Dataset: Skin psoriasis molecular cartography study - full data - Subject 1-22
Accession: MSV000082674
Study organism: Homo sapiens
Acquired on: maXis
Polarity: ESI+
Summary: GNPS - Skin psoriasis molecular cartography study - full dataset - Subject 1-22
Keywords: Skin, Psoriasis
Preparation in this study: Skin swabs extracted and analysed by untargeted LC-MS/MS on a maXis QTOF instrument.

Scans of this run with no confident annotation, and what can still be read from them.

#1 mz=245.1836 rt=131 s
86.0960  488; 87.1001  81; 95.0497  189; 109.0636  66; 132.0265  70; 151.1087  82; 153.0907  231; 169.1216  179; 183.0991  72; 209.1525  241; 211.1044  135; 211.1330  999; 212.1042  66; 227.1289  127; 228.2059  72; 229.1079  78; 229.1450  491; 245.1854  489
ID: Small ions: 86.0960 C5H12N+. Commonly read as 86.0960 (leucine or isoleucine immonium), though other structures fit. No formula scored well. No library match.

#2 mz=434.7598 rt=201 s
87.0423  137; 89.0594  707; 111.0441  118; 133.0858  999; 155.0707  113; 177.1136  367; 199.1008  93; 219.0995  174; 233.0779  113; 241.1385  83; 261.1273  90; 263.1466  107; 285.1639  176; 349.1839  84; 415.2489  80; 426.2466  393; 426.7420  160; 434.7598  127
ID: Small ions: 155.0707 C8H11O3+, 89.0594 C4H9O2+. Commonly read as 89.0594 (polyethylene glycol unit), though other structures fit. No formula scored well. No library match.

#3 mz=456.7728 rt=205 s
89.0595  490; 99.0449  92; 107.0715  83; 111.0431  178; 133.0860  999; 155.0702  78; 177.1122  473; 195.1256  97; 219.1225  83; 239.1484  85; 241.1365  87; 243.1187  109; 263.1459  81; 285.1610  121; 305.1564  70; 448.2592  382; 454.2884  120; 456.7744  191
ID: Small ions: 99.0449 C5H7O2+, 89.0595 C4H9O2+. Commonly read as 89.0595 (polyethylene glycol unit), though other structures fit. No formula scored well. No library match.

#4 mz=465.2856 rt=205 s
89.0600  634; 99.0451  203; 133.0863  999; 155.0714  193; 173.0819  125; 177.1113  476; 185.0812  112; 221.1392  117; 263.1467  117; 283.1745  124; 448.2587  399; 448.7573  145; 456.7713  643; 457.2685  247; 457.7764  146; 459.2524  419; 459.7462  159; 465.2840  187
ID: Precursor loses NH3 to 448.2587. Small ions: 99.0451 C5H7O2+, 89.0600 C4H9O2+. Commonly read as 89.0600 (polyethylene glycol unit), though other structures fit. No formula scored well. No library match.

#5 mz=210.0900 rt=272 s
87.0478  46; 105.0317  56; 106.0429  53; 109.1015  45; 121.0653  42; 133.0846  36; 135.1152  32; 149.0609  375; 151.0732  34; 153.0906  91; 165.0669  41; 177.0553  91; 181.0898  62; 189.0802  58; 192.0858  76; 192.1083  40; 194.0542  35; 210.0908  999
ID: No formula scored well. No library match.

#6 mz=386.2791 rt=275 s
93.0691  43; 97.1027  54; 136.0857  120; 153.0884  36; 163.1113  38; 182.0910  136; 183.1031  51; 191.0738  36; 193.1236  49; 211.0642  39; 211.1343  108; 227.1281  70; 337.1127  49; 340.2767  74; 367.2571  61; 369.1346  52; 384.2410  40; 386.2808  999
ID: Formula candidates: C23H36N3O2+ 0.49. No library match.

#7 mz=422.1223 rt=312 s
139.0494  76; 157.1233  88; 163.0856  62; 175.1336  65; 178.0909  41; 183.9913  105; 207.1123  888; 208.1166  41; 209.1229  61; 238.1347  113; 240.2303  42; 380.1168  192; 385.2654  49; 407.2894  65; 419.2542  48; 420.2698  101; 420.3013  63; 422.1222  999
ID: [M+H]+ of C18H20ClN5O5; best candidate, uncertain: CC(=O)Nc1cc(N(CCO)CCO)ccc1N=Nc1ccc([N+](=O)[O-])cc1Cl. Likely class: Benzene and substituted derivatives. (p = 0.68).
Possible structures for C18H20ClN5O5 [M+H]+ (probability): CC(=O)Nc1cc(N(CCO)CCO)ccc1N=Nc1ccc([N+](=O)[O-])cc1Cl (0.68); not listed (0.32)
Peak assignments: 139.0494 C6H7N2O2+; 157.1233 C9H17O2+; 163.0856 C9H11N2O+; 183.9913 C6H3ClN3O2+; 207.1123 C11H15N2O2+; 422.1222 C18H21ClN5O5+ precursor

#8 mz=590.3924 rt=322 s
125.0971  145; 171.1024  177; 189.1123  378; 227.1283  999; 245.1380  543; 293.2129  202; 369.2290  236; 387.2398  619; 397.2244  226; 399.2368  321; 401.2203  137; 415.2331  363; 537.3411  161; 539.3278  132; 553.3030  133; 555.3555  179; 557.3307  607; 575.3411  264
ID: Precursor loses H2O + NH3 to 555.3555. Small ions: 125.0971 C8H13O+. No formula scored well. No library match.

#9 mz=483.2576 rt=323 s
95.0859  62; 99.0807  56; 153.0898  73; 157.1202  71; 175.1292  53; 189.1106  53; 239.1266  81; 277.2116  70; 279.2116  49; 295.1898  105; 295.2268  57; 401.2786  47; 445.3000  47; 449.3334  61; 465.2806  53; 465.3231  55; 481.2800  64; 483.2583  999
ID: Tentative composition C23H40NaO9+. This ion alone may not settle the call.

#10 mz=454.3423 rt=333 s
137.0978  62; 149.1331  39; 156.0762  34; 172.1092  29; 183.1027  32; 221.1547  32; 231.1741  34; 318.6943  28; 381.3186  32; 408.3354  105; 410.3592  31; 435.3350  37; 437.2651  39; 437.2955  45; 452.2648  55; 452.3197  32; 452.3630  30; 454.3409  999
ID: Precursor loses CH2O2 to 408.3354. Small ions: 149.1331 C11H17+. No formula scored well. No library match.

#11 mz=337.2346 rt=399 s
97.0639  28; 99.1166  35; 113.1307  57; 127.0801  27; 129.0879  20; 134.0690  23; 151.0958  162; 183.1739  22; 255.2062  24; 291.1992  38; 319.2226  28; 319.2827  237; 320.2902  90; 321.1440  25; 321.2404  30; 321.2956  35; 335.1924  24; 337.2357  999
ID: The ion is C18H34NaO4+. This ion alone may not settle the call.

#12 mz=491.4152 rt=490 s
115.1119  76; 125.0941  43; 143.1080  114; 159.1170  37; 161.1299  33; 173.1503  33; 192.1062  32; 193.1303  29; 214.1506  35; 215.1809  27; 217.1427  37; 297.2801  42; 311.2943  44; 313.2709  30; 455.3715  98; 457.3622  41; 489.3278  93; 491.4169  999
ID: Tentative composition C28H56N2NaO3+. This ion alone may not settle the call. (p = 0.61).
Peak assignments: 115.1119 C7H15O+; 125.0941 C6H14NaO+; 159.1170 C12H15+; 193.1303 C9H18N2NaO+; 215.1809 C16H23+; 297.2801 C19H37O2+; 311.2943 C20H39O2+; 491.4169 C28H56N2NaO3+ precursor

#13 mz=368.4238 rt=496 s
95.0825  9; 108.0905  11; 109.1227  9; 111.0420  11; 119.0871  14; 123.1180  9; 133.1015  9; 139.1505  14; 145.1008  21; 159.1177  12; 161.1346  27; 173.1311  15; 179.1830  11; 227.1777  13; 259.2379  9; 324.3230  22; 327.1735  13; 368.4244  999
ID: Small ions: 159.1177 C12H15+, 145.1008 C11H13+, 133.1015 C10H13+, 123.1180 C9H15+. No formula scored well. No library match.
